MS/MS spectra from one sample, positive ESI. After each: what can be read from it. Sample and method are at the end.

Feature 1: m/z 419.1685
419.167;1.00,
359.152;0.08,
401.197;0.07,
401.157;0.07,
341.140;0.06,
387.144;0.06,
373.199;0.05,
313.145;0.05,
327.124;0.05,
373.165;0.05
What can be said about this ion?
The ion is C22H27O8+. This scan alone may not settle the call. Eluted at 370 s.

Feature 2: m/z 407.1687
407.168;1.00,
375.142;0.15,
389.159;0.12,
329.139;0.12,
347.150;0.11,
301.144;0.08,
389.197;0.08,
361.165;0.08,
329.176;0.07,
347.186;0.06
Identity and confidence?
Ion formula probably C21H27O8+. This scan alone may not settle the call. Eluted at 361 s.

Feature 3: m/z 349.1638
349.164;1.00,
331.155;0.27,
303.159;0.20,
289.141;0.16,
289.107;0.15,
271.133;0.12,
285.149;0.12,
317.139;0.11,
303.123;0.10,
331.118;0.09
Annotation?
The ion is C19H25O6+. Possibly formed in the source. Eluted at 349 s.

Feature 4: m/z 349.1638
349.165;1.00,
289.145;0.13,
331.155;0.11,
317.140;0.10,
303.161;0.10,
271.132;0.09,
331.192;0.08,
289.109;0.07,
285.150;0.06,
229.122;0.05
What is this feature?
The ion is C19H25O6+. This scan alone may not settle the call. Eluted at 396 s.

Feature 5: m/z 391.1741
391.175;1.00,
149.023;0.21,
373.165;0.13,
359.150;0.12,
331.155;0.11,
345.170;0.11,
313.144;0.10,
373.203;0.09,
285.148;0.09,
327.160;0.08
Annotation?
The ion is C21H27O7+. This scan alone may not settle the call. Eluted at 373 s.

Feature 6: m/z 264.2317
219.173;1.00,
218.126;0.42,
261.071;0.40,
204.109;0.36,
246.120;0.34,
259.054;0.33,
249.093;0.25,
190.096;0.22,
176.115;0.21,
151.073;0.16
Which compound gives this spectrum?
Ion formula probably C17H30NO+. Eluted at 378 s.

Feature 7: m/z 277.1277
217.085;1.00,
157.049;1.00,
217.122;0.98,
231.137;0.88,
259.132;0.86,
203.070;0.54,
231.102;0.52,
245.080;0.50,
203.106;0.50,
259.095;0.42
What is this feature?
The ion is C12H21O7+. This scan alone may not settle the call. Eluted at 363 s.

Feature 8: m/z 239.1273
211.111;1.00,
179.106;0.93 (C11H15O2+),
207.100;0.53 (C12H15O3+),
211.075;0.52,
89.059;0.38 (C4H9O2+),
179.070;0.37 (C10H11O3+),
197.095;0.33,
221.152;0.29,
211.146;0.26,
161.095;0.25 (C11H13O+)
Annotation?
C13H19O4+; most likely C13H18O4 as [M+H]+. No structure assigned. Eluted at 404 s.

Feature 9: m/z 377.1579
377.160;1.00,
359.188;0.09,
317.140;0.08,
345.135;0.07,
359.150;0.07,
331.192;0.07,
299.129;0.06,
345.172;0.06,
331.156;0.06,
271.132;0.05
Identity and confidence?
The ion is C20H25O7+. This scan alone may not settle the call. Eluted at 387 s.

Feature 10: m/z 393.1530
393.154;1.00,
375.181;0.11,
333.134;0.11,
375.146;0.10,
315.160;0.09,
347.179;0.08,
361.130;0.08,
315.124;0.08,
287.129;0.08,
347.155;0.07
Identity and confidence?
The ion is C20H25O8+. This scan alone may not settle the call. Eluted at 352 s.

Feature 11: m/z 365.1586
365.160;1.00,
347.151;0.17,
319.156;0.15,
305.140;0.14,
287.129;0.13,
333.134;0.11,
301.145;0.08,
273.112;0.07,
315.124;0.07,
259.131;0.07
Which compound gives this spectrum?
The ion is C19H25O7+. This scan alone may not settle the call. Eluted at 348 s.

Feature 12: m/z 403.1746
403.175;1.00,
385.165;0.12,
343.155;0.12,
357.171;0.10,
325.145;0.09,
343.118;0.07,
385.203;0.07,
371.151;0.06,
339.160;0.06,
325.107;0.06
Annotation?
Ion formula probably C22H27O7+. Possibly formed in the source. Eluted at 370 s.

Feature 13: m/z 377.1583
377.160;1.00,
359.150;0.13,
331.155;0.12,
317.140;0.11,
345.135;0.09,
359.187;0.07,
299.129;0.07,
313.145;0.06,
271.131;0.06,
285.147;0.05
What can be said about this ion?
The ion is C20H25O7+. This scan alone may not settle the call. Eluted at 355 s.

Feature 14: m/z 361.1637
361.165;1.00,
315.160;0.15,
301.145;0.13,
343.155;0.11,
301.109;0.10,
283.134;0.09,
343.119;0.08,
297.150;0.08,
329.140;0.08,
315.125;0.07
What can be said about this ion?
The ion is C20H25O6+. Possibly formed in the source. Eluted at 366 s.

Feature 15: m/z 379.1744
379.171;1.00 (C20H27O7+ precursor),
361.165;0.25,
333.169;0.19 (C19H25O5+),
319.153;0.19 (C18H23O5+),
347.147;0.18 (C19H23O6+),
315.158;0.15 (C19H23O4+),
301.142;0.15 (C18H21O4+),
319.116;0.13 (C17H19O6+),
301.106;0.10 (C17H17O5+),
333.132;0.10 (C18H21O6+)
What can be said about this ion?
C20H27O7+; most likely C20H26O7 as [M+H]+. No structure assigned. Eluted at 350 s.

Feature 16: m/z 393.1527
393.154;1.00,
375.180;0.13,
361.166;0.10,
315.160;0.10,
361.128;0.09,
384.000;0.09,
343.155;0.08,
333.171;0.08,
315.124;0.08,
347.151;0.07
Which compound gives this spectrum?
The ion is C20H25O8+. This scan alone may not settle the call. Eluted at 379 s.

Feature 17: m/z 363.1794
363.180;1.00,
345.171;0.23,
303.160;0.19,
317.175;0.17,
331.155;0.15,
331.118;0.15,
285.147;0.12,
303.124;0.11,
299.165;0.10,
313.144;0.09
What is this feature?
The ion is C20H27O6+. This scan alone may not settle the call. Eluted at 403 s.

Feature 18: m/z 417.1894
417.191;1.00 (C23H29O7+ precursor),
399.178;0.15 (C23H27O6+),
339.159;0.11 (C21H23O4+),
371.185;0.11 (C22H27O5+),
357.169;0.10,
399.218;0.08,
353.175;0.07,
385.165;0.07,
311.163;0.06 (C20H23O3+),
357.132;0.06 (C20H21O6+)
Annotation?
Ion formula probably C23H29O7+. Eluted at 397 s.
Possible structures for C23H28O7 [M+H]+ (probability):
17% COC(=O)C1C2=C(C(=O)C3(C)C(=O)CC(C)(O)C23)C23CCCC(C)(C)C2C1OC3=O
83% other

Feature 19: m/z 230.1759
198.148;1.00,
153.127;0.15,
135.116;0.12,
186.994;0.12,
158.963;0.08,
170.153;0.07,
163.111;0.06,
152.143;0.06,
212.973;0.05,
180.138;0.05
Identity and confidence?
Mass differences fit CH4O to 198.148. Low-mass fragments fit 170.153 C10H20NO+, 153.127 C10H17O+, 152.143 C10H18N+. Eluted at 397 s.

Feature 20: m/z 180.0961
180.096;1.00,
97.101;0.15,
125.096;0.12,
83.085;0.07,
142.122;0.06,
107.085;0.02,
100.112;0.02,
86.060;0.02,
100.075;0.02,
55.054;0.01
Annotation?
Tentatively 8-chlorooctanamide, NC(=O)CCCCCCCCl (C8H16ClNO, [M+H]+). What was isolated is the M+2 isotope of that ion. Eluted at 353 s.

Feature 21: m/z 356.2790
356.278;1.00 (C20H38NO4+ precursor),
123.116;0.13 (C9H15+),
58.065;0.10 (C3H8N+),
140.143;0.10 (C9H18N+),
217.142;0.02 (C11H21O4+),
84.080;0.02 (C5H10N+),
338.182;0.01,
310.152;0.01,
321.168;0.01,
328.161;0.01
Best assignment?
Ion formula probably C20H38NO4+. This scan alone may not settle the call. Eluted at 395 s.
Possible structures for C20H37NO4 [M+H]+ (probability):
6% CCC(C)(CC(C)(C)C(=O)OC)C(=O)OC1CC(C)(C)NC(C)(C)C1
5% CCCCCCCC(C(=O)OC)C(=O)OC1CC(C)(C)NC(C)(C)C1
5% COC(=O)CCCCCCCCC(=O)OC1CC(C)(C)NC(C)(C)C1 (in silico)
84% other

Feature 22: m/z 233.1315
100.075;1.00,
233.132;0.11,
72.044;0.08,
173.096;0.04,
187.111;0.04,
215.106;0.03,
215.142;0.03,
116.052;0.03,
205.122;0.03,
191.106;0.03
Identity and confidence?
Ion formula probably C18H17+. This scan alone may not settle the call. Eluted at 388 s.

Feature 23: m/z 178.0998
178.099;1.00 (C8H17ClNO+ precursor),
97.101;0.14 (C7H13+),
125.096;0.11,
83.085;0.07 (C6H11+),
142.122;0.06 (C8H16NO+),
107.085;0.02,
100.112;0.02 (C6H14N+),
86.060;0.02 (C4H8NO+),
100.075;0.02 (C5H10NO+),
55.054;0.01 (C4H7+)
Which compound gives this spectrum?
Tentatively 8-chlorooctanamide, NC(=O)CCCCCCCCl (C8H16ClNO, [M+H]+). Class: Fatty Acyls. Eluted at 351 s.
Possible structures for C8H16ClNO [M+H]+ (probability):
64% 8-chlorooctanamide, NC(=O)CCCCCCCCl
36% other

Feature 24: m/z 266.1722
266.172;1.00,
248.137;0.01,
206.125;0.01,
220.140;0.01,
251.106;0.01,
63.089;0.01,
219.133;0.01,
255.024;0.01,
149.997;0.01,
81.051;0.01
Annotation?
The ion is C13H25NNaO3+. Another ion of the same compound would help confirm this. Eluted at 394 s.

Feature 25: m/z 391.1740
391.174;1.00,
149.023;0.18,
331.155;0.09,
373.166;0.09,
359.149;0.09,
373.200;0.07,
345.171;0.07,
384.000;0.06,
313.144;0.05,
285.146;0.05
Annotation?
C21H27O7+; most likely C21H26O7 as [M+H]+. No structure assigned. Eluted at 405 s.

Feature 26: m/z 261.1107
261.107;1.00,
201.090;0.11 (C13H13O2+),
215.106;0.09 (C14H15O2+),
243.137;0.09,
243.101;0.08 (C15H15O3+),
201.127;0.08,
187.112;0.06 (C13H15O+),
233.114;0.06,
219.102;0.05,
229.121;0.05
Annotation?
Ion formula probably C15H17O4+. This scan alone may not settle the call. Eluted at 395 s.

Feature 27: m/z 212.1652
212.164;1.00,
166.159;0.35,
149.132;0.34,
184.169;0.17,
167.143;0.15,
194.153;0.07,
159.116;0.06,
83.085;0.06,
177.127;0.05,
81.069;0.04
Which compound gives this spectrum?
Mass differences fit H2O to 194.153, CO to 184.169, CH3NO to 167.143, CH2O2 to 166.159. Low-mass fragments fit 167.143 C11H19O+, 166.159 C11H20N+, 149.132 C11H17+, 83.085 C6H11+, 81.069 C6H9+. Eluted at 353 s.

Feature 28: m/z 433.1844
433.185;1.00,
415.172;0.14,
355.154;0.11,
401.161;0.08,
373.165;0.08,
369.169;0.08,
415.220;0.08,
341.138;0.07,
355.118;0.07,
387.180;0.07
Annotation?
C23H29O8+; most likely C23H28O8 as [M+H]+. No structure assigned. Eluted at 384 s.

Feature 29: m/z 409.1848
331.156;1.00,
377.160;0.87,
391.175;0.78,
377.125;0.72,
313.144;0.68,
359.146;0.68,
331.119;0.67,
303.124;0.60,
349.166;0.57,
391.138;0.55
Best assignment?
The ion is C21H29O8+. This scan alone may not settle the call. Eluted at 349 s.

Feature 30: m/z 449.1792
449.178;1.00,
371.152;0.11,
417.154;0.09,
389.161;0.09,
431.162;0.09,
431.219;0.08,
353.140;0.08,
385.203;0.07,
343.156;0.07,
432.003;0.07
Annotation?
The ion is C23H29O9+. This scan alone may not settle the call. Eluted at 356 s.

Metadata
MS platform: Q Exactive
Run type: blank
Project: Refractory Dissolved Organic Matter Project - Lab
